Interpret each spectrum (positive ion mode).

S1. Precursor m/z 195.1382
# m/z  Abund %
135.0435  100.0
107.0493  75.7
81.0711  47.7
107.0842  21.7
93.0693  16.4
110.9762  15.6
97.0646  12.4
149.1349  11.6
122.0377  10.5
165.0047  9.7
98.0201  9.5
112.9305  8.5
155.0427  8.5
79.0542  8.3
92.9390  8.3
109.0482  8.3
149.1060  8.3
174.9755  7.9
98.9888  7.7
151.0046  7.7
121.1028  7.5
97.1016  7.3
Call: Ion formula probably C12H19O2+. Observed at 245 s.

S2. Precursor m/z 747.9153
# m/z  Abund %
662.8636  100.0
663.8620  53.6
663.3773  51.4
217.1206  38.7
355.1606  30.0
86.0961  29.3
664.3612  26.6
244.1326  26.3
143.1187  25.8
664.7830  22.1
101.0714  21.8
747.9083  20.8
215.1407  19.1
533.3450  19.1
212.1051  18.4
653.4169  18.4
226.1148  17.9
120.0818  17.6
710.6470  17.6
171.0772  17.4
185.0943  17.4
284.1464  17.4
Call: Fragments with one fitting formula: 143.1187 C7H15N2O+, 101.0714 C4H9N2O+, 86.0961 C5H12N+. Commonly read as 86.0961 (leucine or isoleucine immonium), though other structures fit. Observed at 165 s.

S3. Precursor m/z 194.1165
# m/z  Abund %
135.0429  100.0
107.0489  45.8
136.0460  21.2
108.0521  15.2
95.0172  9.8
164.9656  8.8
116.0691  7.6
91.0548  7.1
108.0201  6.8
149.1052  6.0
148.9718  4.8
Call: Neutral losses: C3H9N to 135.0429. Composition C11H16NO2+; not identified further. This scan alone may not settle the call. Observed at 265 s.

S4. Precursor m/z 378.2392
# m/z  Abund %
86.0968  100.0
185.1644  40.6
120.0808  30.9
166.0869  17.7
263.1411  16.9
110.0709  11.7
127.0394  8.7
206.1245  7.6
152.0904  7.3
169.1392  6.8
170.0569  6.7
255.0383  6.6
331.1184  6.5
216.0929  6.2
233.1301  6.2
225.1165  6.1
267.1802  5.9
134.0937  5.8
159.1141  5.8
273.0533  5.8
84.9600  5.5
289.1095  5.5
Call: C20H32N3O4+; most likely C20H31N3O4 as [M+H]+. No structure assigned. Estimated probability 0.77. Observed at 162 s.
Chance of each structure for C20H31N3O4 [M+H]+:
- 22% Leu-Val-Phe, CC(C)CC(N)C(=O)NC(C(=O)NC(Cc1ccccc1)C(=O)O)C(C)C
- 10% Ile-Val-Phe, CCC(C)C(N)C(=O)NC(C(=O)NC(Cc1ccccc1)C(=O)O)C(C)C
- 8% Val-Ile-Phe, CCC(C)C(NC(=O)C(N)C(C)C)C(=O)NC(Cc1ccccc1)C(=O)O
- 8% Val-Leu-Phe, CC(C)CC(NC(=O)C(N)C(C)C)C(=O)NC(Cc1ccccc1)C(=O)O
- 52% other

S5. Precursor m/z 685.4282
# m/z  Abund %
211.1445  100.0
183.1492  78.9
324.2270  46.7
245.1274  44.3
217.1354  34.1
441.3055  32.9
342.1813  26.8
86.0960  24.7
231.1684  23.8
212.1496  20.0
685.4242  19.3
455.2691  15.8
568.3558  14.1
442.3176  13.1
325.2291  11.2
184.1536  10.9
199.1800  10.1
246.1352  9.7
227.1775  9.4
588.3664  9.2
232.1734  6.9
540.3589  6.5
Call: [M+H]+ of C36H56N6O7; a weak lead is CCC(C)C(NC(=O)C(NC(=O)C1CCCN1C(=O)C(Cc1ccccc1)NC(=O)C1CCCN1)C(C)CC)C(=O)NC(C(=O)O)C(C)C or something close to it. Likely class: Polypeptides. Estimated probability 0.52. Observed at 199 s.
Chance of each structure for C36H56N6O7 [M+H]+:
- 15% CCC(C)C(NC(=O)C(NC(=O)C1CCCN1C(=O)C(Cc1ccccc1)NC(=O)C1CCCN1)C(C)CC)C(=O)NC(C(=O)O)C(C)C
- 85% other

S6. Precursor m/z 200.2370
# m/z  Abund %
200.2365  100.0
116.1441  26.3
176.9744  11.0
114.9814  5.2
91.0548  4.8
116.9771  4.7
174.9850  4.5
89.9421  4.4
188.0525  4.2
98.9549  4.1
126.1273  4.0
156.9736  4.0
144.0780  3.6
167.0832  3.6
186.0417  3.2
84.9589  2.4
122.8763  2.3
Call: Ion formula probably C13H30N+. Observed at 230 s.

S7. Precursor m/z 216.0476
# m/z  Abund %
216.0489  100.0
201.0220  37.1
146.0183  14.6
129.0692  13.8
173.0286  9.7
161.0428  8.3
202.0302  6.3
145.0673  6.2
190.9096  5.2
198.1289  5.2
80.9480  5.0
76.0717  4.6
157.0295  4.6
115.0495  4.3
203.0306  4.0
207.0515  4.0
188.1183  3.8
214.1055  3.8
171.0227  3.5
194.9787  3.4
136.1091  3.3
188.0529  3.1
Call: Composition C12H10NOS+; not identified further. This scan alone may not settle the call. Observed at 260 s.

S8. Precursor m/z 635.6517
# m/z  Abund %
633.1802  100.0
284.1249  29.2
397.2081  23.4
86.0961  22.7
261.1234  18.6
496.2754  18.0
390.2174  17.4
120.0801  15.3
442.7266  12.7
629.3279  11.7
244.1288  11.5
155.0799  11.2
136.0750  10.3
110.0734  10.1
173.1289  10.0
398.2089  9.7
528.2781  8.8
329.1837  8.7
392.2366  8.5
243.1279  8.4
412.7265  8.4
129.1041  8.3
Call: Fragments with one fitting formula: 120.0801 C8H10N+, 86.0961 C5H12N+. Commonly read as 120.0801 (phenylalanine immonium), 86.0961 (leucine or isoleucine immonium), though other structures fit. Observed at 170 s.

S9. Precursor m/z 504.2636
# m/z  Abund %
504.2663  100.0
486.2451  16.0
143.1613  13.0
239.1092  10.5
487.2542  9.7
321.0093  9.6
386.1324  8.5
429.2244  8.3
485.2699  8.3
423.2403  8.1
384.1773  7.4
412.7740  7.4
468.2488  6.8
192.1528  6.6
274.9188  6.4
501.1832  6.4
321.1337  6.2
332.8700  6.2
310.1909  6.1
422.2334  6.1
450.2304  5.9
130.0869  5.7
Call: Neutral losses: 3 H2O to 450.2304. Fragments with one fitting formula: 130.0869 C6H12NO2+. Observed at 256 s.

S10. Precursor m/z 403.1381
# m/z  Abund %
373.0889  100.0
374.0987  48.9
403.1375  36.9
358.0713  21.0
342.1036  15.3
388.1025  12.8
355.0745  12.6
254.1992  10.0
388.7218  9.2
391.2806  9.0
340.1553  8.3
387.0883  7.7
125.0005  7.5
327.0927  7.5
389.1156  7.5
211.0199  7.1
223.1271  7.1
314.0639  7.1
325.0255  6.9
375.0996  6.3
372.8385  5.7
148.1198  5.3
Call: C21H23O8+; most likely C21H22O8 as [M+H]+. No structure assigned. Observed at 297 s.

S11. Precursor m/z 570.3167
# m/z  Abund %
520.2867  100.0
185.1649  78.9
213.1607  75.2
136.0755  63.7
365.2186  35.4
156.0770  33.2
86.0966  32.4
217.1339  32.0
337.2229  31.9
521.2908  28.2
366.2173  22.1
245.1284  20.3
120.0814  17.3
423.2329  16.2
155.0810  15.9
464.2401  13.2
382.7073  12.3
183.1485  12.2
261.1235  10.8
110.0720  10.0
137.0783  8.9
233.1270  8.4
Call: Fragments with one fitting formula: 120.0814 C8H10N+, 86.0966 C5H12N+. Commonly read as 120.0814 (phenylalanine immonium), 86.0966 (leucine or isoleucine immonium), though other structures fit. Observed at 166 s.

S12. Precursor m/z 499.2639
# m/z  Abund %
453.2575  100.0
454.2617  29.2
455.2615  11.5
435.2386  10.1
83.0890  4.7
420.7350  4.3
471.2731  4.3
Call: Neutral losses: CH2O2 to 453.2575. Ion formula probably C27H40NaO7+. This scan alone may not settle the call. Observed at 296 s.

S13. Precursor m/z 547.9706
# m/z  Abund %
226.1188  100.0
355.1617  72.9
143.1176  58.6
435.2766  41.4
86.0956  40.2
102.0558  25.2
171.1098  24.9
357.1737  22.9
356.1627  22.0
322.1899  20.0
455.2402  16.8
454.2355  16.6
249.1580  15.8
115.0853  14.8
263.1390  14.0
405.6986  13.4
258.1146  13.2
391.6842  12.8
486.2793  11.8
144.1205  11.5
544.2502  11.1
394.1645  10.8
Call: Fragments with one fitting formula: 102.0558 C4H8NO2+, 86.0956 C5H12N+. Commonly read as 86.0956 (leucine or isoleucine immonium), though other structures fit. Observed at 189 s.

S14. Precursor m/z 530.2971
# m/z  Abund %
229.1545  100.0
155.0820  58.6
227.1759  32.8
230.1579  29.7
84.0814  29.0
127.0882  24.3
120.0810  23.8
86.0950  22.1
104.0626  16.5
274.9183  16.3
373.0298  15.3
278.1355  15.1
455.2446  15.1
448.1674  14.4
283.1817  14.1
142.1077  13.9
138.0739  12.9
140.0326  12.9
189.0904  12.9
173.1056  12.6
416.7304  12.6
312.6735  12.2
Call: Ion formula probably C27H40N5O6+. This scan alone may not settle the call. Estimated probability 0.84. Observed at 171 s.
Chance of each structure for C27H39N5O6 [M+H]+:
- 6% CCC(C)C(NC(=O)C1CCCN1C(=O)C(Cc1ccccc1)NC(=O)C1CCCN1C(=O)CN)C(=O)O
- 5% CC(C)CC(NC(=O)C1CCCN1C(=O)C(Cc1ccccc1)NC(=O)C1CCCN1C(=O)CN)C(=O)O
- 89% other

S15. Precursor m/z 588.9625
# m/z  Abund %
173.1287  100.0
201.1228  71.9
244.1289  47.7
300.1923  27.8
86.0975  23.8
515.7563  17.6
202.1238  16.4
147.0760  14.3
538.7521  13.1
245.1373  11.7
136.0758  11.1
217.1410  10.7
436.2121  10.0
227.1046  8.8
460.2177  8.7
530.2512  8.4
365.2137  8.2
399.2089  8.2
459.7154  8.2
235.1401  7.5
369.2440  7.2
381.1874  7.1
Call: Fragments with one fitting formula: 147.0760 C5H11N2O3+, 136.0758 C8H10NO+. Observed at 194 s.

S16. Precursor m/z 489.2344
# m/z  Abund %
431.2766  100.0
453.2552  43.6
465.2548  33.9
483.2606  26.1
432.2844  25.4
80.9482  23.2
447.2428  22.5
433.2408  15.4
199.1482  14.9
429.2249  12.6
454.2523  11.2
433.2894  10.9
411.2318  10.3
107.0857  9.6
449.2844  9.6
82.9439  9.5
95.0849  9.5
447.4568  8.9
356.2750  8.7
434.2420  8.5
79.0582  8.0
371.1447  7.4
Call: Fragments with one fitting formula: 107.0857 C8H11+, 95.0849 C7H11+. Observed at 296 s.

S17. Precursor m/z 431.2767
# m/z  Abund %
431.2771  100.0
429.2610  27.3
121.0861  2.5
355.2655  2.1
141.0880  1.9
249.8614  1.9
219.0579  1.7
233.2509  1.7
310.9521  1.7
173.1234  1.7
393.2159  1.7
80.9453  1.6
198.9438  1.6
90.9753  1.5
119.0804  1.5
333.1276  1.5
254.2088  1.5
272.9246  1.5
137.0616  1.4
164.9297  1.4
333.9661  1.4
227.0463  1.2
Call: Ion formula probably C24H40NaO5+. Observed at 290 s.

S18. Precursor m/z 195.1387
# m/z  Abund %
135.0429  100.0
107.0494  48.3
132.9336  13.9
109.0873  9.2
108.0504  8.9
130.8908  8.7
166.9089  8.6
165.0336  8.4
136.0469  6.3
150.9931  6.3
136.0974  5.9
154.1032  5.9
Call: Ion formula probably C12H19O2+. This scan alone may not settle the call. Much of the strong signal is not assigned to this ion. Observed at 280 s.

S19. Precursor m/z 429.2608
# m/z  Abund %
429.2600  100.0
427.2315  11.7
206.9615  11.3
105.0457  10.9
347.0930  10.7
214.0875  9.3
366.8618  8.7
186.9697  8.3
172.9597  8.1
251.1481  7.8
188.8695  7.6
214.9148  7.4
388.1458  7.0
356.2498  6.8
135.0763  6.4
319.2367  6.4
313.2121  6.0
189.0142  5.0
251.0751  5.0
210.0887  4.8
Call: Ion formula probably C24H38NaO5+. This scan alone may not settle the call. Observed at 265 s.

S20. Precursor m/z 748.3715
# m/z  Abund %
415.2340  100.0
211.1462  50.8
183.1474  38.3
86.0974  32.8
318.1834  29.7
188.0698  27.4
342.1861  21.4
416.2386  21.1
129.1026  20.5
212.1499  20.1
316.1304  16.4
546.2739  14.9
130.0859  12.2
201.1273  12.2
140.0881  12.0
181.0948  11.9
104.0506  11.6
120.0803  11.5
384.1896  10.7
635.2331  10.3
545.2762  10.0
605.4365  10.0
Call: Ion formula probably C35H54N7O9S+. Estimated probability 0.59. Observed at 179 s.
Chance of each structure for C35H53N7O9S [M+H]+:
- 23% CSCCC(NC(=O)C(NC(=O)C(N)C(C)O)C(C)O)C(=O)N1CCCC1C(=O)NC(CC(C)C)C(=O)NC(Cc1c[nH]c2ccccc12)C(=O)O
- 77% other

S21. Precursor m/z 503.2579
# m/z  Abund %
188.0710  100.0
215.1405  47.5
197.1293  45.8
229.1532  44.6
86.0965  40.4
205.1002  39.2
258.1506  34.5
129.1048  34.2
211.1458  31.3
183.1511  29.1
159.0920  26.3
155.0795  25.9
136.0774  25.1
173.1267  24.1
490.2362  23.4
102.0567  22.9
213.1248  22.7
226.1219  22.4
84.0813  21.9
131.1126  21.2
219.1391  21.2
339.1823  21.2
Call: Fragments with one fitting formula: 86.0965 C5H12N+, 84.0813 C5H10N+. Commonly read as 86.0965 (leucine or isoleucine immonium), 84.0813 (lysine or pipecolate immonium), though other structures fit. Observed at 162 s.

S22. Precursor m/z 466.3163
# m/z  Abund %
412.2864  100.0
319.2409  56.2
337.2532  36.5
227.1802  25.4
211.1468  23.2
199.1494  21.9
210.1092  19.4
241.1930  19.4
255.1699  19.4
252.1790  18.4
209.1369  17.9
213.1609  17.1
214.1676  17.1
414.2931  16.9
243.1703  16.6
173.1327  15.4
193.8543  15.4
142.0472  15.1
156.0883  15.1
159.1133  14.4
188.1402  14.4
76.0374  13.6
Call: Composition C26H44NO6+; not identified further. Observed at 253 s.

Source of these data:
Organism: Cutibacterium acnes
Mass spectrometer: maXis
Preparation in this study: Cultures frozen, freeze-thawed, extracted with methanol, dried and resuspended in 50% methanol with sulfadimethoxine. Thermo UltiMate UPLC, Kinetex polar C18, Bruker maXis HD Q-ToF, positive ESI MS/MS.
Time: 72 h anaerobic incubation
Medium: fecal culture medium with bile salts
Strain: Propionibacterium acnes HL110PA1
Extract: methanol
Material: bacterial culture
Method: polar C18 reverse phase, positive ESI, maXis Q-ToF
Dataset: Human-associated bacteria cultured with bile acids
Tags: bacteria, cultures, bile acids, anaerobes, LC-MS/MS, metabolomics
